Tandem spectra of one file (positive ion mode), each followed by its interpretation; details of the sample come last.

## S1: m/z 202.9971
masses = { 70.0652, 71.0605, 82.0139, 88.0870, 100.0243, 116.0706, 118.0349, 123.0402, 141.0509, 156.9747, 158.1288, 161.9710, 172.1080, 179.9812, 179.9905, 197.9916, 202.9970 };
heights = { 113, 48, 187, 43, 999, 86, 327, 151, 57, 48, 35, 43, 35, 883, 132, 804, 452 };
Mass differences fit SO3 to 123.0402. CE 30.

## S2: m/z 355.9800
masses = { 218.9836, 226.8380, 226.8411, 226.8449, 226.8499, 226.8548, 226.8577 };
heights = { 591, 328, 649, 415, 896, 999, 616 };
Likely inorganic or metal-containing ion. Estimated probability 0.65. CE 30.

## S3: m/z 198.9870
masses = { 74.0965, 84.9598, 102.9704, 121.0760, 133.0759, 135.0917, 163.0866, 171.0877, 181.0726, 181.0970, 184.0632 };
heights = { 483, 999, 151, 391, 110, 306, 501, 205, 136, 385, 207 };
Unknown. CE 30.

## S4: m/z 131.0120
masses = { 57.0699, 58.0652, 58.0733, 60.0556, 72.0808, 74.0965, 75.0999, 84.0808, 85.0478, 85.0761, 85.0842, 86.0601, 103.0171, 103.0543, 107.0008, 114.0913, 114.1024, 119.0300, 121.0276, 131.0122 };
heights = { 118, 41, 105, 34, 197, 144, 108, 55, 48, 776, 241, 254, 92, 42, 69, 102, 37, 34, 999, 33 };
Unknown. CE 30.

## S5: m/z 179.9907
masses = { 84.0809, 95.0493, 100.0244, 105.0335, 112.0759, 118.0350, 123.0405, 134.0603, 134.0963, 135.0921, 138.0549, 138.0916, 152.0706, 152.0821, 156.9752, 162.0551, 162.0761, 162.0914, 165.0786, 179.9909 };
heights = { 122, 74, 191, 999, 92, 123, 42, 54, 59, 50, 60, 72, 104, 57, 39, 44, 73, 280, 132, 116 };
Mass differences fit HPO3 to 100.0244. CE 30.

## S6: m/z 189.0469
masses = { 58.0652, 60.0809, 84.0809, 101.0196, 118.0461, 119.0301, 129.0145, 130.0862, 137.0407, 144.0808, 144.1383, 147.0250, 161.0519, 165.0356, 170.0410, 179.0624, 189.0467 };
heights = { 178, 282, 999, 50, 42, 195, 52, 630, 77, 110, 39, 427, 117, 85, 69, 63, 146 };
Mass differences fit CO to 161.0519. CE 30.

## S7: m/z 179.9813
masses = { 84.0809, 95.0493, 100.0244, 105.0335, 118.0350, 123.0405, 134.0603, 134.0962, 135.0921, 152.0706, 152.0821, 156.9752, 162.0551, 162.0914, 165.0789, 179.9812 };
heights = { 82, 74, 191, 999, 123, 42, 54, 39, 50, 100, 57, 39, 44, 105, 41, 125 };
Mass differences fit SO3 to 100.0244. CE 30.

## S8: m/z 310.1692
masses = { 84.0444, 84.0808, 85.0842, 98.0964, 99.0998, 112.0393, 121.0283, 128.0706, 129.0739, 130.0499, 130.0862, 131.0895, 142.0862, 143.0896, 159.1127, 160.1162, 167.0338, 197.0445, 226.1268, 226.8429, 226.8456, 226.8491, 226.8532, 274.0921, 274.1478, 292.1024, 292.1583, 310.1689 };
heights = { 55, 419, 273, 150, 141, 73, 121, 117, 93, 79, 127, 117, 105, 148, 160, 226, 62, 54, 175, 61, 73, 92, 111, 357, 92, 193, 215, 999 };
Best ion formula, uncertain: C12H25N2O7+. What was isolated is the M+1 isotope of that ion. CE 30.

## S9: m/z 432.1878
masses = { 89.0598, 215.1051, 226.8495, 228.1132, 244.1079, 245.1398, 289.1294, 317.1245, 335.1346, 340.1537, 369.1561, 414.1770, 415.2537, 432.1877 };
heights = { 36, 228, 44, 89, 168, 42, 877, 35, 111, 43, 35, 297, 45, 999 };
C20H26N5O6+; most likely C20H25N5O6 as [M+H]+. No structure assigned. Likely class: Carboxylic acids and derivatives. Estimated probability 0.86. CE 30.
Annotated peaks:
432.1877 = C20H26N5O6+ precursor
414.1770 = C20H24N5O5+ loss of H2O
335.1346 = C15H19N4O5+ loss of C5H7NO
289.1294 = C14H17N4O3+
245.1398 = C13H17N4O+
244.1079 = C13H14N3O2+
228.1132 = C13H14N3O+
215.1051 = C12H13N3O+•
89.0598 = C4H9O2+

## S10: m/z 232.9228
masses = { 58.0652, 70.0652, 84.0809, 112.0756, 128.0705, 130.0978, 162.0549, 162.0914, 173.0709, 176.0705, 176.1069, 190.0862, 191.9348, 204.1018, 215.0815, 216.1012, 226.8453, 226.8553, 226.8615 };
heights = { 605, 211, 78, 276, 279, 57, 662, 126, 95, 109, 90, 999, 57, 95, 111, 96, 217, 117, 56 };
No annotation. CE 30.

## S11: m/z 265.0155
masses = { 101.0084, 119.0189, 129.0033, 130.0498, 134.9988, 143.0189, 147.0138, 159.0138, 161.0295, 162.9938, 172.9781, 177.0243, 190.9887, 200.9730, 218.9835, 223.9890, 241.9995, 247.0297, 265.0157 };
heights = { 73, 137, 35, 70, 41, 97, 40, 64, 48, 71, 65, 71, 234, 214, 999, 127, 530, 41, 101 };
Likely metal adduct ion. Estimated probability 0.66. CE 30.

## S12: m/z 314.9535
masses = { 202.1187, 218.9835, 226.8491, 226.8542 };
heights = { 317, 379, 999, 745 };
Likely inorganic or metal-containing ion. Estimated probability 0.65. CE 30.

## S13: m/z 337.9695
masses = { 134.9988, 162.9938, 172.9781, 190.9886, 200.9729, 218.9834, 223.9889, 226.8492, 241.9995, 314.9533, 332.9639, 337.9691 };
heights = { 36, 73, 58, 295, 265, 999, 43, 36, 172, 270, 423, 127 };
Likely inorganic or metal-containing ion. Estimated probability 0.80. CE 30.

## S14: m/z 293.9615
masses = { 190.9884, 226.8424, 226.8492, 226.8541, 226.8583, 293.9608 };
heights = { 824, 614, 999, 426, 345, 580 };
Likely inorganic or metal-containing ion. Estimated probability 0.65. CE 30.

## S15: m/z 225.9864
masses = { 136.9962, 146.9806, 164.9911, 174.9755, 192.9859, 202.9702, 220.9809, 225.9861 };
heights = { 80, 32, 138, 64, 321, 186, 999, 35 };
Likely inorganic or metal-containing ion. Estimated probability 0.80. CE 30.

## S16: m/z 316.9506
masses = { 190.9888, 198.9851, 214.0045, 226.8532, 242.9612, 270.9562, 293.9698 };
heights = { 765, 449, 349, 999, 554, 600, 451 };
Likely inorganic or metal-containing ion. Estimated probability 0.65. CE 30.

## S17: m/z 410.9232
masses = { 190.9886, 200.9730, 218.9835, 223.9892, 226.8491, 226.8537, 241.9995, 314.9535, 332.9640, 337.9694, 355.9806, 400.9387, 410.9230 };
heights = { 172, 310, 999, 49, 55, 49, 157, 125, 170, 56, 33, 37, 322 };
Likely inorganic or metal-containing ion. Estimated probability 0.80. CE 30.

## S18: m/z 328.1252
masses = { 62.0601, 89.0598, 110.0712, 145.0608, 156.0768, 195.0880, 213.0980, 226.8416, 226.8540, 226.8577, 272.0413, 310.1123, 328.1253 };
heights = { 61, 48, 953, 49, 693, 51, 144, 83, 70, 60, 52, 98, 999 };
[M+H]+ of C12H17N5O6; probably NC(CC(=O)O)C(=O)NCC(=O)NC(Cc1cnc[nH]1)C(=O)O or a near isomer. Likely class: Polypeptides. Estimated probability 0.70. CE 30.
Annotated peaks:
328.1253 = C12H18N5O6+ precursor
213.0980 = C8H13N4O3+
195.0880 = C8H11N4O2+
156.0768 = C6H10N3O2+
145.0608 = C5H9N2O3+
110.0712 = C5H8N3+
89.0598 = C4H9O2+
62.0601 = C2H8NO+
Ranked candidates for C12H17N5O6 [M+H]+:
0.70 NC(CC(=O)O)C(=O)NCC(=O)NC(Cc1cnc[nH]1)C(=O)O
0.30 not listed

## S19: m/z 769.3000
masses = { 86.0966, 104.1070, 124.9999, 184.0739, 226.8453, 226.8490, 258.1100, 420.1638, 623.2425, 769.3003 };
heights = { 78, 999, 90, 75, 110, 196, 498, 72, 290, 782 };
Mass differences fit C6H10O4 to 623.2425. Low-mass fragments fit 104.1070 C5H14NO+, 86.0966 C5H12N+. Commonly read as 104.1070 (choline), though other structures fit. CE 30.
